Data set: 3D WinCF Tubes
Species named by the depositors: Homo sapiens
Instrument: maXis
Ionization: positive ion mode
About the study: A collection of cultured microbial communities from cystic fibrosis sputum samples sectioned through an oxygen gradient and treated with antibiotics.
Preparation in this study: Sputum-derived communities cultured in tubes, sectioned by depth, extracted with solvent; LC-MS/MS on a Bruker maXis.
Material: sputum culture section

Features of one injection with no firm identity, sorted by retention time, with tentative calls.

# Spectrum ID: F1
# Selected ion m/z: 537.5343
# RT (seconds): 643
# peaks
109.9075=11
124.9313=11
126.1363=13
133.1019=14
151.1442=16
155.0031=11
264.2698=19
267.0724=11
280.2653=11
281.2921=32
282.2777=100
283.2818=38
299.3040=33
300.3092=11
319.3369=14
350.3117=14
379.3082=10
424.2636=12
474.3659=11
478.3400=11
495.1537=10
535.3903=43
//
Tentative composition C34H69N2O2+.

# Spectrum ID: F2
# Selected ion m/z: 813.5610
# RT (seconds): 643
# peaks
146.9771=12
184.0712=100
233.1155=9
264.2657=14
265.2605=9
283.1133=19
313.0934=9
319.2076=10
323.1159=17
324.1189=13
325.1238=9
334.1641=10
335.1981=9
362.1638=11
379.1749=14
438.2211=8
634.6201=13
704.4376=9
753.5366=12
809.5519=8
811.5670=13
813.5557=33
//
Precursor loses C2H4O2 to 753.5366. No formula scored well. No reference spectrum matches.

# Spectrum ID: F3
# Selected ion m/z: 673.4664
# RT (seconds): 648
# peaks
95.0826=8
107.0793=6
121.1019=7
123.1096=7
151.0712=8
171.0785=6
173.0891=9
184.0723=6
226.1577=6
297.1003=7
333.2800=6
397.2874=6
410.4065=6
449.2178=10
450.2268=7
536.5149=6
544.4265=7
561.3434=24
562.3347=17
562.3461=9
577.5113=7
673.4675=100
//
Tentative composition C40H65O8+. This scan alone may not settle the call.

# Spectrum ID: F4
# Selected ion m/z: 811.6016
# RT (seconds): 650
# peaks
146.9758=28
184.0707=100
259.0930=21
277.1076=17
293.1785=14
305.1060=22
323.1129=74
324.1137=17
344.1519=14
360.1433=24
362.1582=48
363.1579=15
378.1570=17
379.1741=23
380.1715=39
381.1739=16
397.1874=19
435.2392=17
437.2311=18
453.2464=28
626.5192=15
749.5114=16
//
Tentative composition C45H84N2O8P+. This scan alone may not settle the call.

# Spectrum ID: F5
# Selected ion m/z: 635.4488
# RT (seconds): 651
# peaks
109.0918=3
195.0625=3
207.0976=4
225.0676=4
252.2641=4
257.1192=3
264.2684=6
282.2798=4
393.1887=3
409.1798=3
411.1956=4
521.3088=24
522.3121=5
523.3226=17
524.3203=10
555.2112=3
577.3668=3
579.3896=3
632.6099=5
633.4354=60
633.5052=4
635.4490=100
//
Tentative composition C35H64NaO8+. This ion alone may not settle the call.

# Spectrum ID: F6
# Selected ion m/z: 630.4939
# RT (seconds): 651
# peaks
149.0564=34
151.0714=25
169.0455=40
177.0507=25
179.0676=19
195.0640=31 C10H11O4+
196.0649=14
197.0767=18
213.0742=14 C10H13O5+
221.0425=65 C11H9O5+
222.0452=21
223.0576=27 C11H11O5+
224.0617=16
239.0538=89 C11H11O6+
240.0564=21
241.0682=100 C11H13O6+
242.0706=39
295.1167=14 C15H19O6+
297.1328=32 C15H21O6+
298.1378=28
315.1524=20
521.3120=34
//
Tentative composition C35H68NO8+.

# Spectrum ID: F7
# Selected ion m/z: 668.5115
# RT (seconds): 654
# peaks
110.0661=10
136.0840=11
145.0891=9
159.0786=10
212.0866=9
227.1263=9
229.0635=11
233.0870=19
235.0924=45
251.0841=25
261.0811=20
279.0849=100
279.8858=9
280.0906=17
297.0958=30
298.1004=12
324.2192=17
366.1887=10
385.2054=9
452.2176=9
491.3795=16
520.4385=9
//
No formula scored well. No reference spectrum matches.

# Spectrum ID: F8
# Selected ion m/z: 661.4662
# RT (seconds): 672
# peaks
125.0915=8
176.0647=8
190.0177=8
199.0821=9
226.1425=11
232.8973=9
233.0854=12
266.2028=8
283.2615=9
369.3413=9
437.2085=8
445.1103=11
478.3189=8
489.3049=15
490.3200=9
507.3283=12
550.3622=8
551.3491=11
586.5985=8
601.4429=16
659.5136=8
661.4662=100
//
Tentative composition C37H66NaO8+. This ion alone may not settle the call.

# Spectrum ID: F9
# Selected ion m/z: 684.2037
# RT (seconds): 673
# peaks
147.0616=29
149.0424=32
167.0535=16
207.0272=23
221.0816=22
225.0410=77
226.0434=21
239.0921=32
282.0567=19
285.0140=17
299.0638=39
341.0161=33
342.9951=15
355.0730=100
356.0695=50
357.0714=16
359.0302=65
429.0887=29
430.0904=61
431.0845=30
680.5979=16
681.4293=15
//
Likely siloxane background ion. This scan alone may not settle the call.

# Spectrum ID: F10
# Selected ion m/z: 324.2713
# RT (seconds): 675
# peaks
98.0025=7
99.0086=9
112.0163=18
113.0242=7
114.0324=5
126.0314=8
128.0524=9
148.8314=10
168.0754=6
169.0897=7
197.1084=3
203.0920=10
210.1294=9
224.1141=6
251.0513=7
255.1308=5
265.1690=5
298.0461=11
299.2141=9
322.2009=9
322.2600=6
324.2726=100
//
By mass alone: 113.0242 C5H5O3+, 99.0086 C4H3O3+. No formula scored well. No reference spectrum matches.

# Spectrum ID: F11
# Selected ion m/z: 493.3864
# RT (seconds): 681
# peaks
104.9993=8
121.0973=7
124.0818=7
132.0971=8
162.0441=12
196.2136=7
201.1562=7
212.0848=7
223.1266=7
229.1386=7 C10H22NaO4+
251.2026=6
269.1359=35
270.1350=20
270.3082=7
336.1561=7
381.2600=100 C20H38NaO5+ (C8H16 lost)
382.2636=31
383.2678=10
415.3051=6
473.4531=7
491.4057=10
493.3876=73 C28H54NaO5+ precursor
//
Likely formula C28H54O5 ([M+Na]+, ion C28H54NaO5+). This scan alone may not settle the call.
Candidates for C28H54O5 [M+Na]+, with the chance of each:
- 2-ethylhexyl 6-[6-(2-ethylhexoxy)-6-oxohexoxy]hexanoate, CCCCC(CC)COC(=O)CCCCCOCCCCCC(=O)OCC(CC)CCCC: 17%
- something else: 83%

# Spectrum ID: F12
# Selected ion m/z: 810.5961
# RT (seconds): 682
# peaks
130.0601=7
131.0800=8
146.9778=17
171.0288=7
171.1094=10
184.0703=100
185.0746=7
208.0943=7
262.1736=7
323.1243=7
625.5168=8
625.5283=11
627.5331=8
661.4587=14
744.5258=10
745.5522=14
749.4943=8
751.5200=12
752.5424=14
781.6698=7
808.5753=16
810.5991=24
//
Tentative composition C46H85NO8P+.

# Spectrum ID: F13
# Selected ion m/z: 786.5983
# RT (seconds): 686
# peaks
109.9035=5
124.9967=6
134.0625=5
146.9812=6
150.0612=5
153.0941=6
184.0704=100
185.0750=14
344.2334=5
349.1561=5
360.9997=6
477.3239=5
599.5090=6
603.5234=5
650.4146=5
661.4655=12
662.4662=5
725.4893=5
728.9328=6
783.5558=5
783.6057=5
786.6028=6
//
Composition C44H85NO8P+; not identified further. This scan alone may not settle the call.

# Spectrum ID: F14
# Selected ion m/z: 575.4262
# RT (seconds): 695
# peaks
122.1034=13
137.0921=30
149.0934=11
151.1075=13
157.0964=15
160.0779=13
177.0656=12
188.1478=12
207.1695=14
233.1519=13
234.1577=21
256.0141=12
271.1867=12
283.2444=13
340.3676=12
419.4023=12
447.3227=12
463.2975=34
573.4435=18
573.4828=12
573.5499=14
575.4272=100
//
Tentative composition C33H60NaO6+. This scan alone may not settle the call.

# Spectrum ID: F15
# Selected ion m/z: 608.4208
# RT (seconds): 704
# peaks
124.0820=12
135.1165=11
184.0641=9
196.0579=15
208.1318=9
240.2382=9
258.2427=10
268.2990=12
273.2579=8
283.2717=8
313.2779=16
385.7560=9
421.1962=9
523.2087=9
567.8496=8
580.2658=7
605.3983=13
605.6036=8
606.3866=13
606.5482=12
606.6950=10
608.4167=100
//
Tentative composition C36H60NNaO3P+. This ion alone may not settle the call.

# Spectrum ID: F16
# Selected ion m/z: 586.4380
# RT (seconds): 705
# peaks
217.1579=7 C15H21O+
219.1692=8
241.1015=7 C19H13+
247.1606=6
248.1747=9 C14H22N3O+
265.1792=13
282.1623=7
283.1860=6
306.1188=11
342.2263=7
362.1905=16
418.2509=47 C26H32N3O2+ (C12H24 lost)
419.2526=12
474.3141=100 C30H40N3O2+ (C8H16 lost)
474.4176=7
475.3153=58
476.3187=13
529.4137=7 C36H53N2O+ (C2H3NO lost)
530.3738=48 C34H48N3O2+ (C4H8 lost)
531.3778=22
584.6140=8
586.4380=17 C38H56N3O2+ precursor
//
Tentative composition C38H56N3O2+. This scan alone may not settle the call.

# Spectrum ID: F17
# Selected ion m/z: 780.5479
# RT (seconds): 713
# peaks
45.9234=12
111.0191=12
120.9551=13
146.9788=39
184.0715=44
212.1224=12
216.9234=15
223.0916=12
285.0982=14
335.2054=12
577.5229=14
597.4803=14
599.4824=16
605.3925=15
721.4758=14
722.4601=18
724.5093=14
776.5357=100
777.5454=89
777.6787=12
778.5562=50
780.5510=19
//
Tentative composition C42H80NNaO8P+. This scan alone may not settle the call.

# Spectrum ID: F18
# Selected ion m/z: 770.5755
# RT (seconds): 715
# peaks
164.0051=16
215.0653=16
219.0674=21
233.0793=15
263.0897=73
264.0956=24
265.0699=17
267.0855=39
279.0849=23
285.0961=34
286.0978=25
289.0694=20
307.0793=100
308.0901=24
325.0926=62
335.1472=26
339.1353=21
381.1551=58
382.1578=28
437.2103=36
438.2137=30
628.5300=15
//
Tentative composition C43H81NO8P+. This ion alone may not settle the call.

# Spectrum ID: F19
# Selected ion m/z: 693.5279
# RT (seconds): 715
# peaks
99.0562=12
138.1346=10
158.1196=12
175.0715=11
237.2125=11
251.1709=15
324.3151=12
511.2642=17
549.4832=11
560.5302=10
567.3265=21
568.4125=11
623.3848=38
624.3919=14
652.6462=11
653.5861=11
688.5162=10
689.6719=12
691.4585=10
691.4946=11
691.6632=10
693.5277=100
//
By mass alone: 99.0562 C4H7N2O+. No formula scored well. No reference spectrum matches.

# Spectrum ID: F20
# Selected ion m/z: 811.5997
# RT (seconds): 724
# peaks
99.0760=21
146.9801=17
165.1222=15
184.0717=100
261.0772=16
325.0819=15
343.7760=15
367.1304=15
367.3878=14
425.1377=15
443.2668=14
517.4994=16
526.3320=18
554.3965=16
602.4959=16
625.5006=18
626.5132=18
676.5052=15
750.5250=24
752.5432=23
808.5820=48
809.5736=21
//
Tentative composition C46H85NO8P+. What was isolated is the M+1 isotope of that ion.

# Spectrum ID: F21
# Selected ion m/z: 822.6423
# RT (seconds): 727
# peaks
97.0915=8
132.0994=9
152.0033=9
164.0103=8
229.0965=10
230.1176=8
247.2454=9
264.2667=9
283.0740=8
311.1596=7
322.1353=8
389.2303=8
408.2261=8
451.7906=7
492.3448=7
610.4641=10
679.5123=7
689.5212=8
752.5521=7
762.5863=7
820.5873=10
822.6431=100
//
Tentative composition C46H89NNaO9+. This ion alone may not settle the call.

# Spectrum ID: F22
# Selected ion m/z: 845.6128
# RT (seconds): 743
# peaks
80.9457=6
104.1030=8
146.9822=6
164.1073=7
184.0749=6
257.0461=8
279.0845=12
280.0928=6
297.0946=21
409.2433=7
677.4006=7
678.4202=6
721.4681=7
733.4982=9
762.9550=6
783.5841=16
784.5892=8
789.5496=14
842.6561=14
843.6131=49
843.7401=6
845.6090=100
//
Tentative composition C48H86NaO10+. This ion alone may not settle the call.
